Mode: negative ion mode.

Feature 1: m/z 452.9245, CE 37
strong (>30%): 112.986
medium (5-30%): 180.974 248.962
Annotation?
Reads as inorganic or metal-containing ion. Estimated probability 0.80. RT = 4.5 min

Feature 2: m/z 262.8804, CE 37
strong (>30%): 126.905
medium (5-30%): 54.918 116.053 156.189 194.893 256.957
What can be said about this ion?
Reads as inorganic or metal-containing ion. Estimated probability 0.65. RT = 4.5 min

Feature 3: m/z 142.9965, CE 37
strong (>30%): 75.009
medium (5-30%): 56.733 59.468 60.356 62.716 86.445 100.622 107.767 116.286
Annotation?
Tentative composition C3H4NaO5-. Another ion of the same compound would help confirm this. Much of the strong signal is not assigned to this ion. RT = 4.4 min

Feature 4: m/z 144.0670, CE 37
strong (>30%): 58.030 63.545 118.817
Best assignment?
Composition C6H10NO3-; not identified further. This scan alone may not settle the call. Much of the strong signal is not assigned to this ion. RT = 4.5 min

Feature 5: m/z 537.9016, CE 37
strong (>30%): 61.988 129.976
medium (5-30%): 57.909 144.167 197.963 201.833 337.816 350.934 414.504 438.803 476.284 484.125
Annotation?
Reads as inorganic or metal-containing ion. Estimated probability 0.80. RT = 4.5 min

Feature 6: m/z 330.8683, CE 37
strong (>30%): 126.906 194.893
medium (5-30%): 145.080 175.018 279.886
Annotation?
Reads as inorganic or metal-containing ion. Estimated probability 0.65. RT = 4.7 min

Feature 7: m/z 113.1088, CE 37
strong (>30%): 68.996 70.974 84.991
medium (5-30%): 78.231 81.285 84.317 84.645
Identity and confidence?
Tentative composition C6H13N2-. Much of the strong signal is not assigned to this ion. The spectrum may be mixed. RT = 4.4 min

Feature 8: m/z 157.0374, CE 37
strong (>30%): 97.005 [C3HN2O2- loss of CH4N2O] 114.031 [C3H4N3O2- loss of HNCO]
medium (5-30%): 60.192 150.876
Annotation?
Allantoin, NC(=O)NC1N=C(O)N=C1O; C4H6N4O3, [M-H]-. No standard was run. Likely class: Azoles. Estimated probability 0.95. RT = 4.6 min.
Possible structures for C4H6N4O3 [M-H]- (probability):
- 0.95 Allantoin, NC(=O)NC1N=C(O)N=C1O
- 0.05 something else

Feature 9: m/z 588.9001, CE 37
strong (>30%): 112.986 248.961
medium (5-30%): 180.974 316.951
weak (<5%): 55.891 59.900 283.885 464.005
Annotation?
Reads as inorganic or metal-containing ion. Estimated probability 0.80. RT = 4.6 min

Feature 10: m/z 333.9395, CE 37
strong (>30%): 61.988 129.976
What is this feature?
Reads as salt cluster ion (C4NO7F6Na2-). Estimated probability 0.96. RT = 4.4 min

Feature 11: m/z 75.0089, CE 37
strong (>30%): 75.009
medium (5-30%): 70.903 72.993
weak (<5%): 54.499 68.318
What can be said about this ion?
Composition C2H3O3-; not identified further. This scan alone may not settle the call. RT = 4.6 min

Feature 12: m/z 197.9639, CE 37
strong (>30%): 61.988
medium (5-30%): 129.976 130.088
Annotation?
Ranked ion formulas (unconfirmed): C4H5ClNO4S- 0.11. RT = 4.5 min

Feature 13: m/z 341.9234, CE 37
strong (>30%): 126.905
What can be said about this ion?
Reads as inorganic or metal-containing ion. Estimated probability 0.65. RT = 4.7 min

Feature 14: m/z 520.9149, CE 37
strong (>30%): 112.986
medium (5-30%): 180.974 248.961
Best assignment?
Reads as inorganic or metal-containing ion. Estimated probability 0.80. RT = 4.6 min

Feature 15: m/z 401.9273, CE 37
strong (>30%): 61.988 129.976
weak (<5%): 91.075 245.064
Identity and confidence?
Reads as salt cluster ion (C5H5NO13Na5-). Estimated probability 0.96. RT = 4.4 min

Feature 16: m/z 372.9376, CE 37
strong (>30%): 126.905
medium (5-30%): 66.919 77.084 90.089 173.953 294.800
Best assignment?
Reads as inorganic or metal-containing ion. Estimated probability 0.65. RT = 4.5 min

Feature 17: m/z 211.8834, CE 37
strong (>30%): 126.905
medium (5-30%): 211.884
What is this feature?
Reads as inorganic or metal-containing ion. Estimated probability 0.65. RT = 4.4 min

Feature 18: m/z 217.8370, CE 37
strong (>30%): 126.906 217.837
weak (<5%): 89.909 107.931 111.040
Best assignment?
Reads as inorganic or metal-containing ion. Estimated probability 0.65. RT = 4.6 min

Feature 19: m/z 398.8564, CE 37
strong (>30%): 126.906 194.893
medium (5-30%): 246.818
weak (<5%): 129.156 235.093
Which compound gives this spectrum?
Reads as inorganic or metal-containing ion. Estimated probability 0.65. RT = 4.6 min

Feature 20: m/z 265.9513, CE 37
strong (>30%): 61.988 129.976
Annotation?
Reads as salt cluster ion (C3H3NO9Na3-). This scan alone may not settle the call. Estimated probability 0.95. RT = 4.4 min

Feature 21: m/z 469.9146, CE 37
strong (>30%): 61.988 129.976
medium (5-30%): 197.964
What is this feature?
Reads as inorganic or metal-containing ion. Estimated probability 0.80. RT = 4.5 min

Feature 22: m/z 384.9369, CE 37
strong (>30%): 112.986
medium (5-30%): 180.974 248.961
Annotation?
Reads as salt cluster ion (C6O6F9Na2-). Estimated probability 0.96. RT = 4.5 min

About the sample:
Sample origin: Mus musculus
Acquired on: Thermo Q Exactive Plus Orbitrap
Study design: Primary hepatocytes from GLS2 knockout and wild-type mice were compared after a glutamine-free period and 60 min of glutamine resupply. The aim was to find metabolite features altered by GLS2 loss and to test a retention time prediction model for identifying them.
Genotype: wild type
Treatment: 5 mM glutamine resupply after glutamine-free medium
Material: primary hepatocytes
Time: 60 min after glutamine
Sample: chromatography: Other; HILICpak VT50 2D column (150 mm x 2.0 mm, 5 µm particle size, Shodex, Japan)
Dataset: GLS2KO vs WT mouse hepatocytes
Accession: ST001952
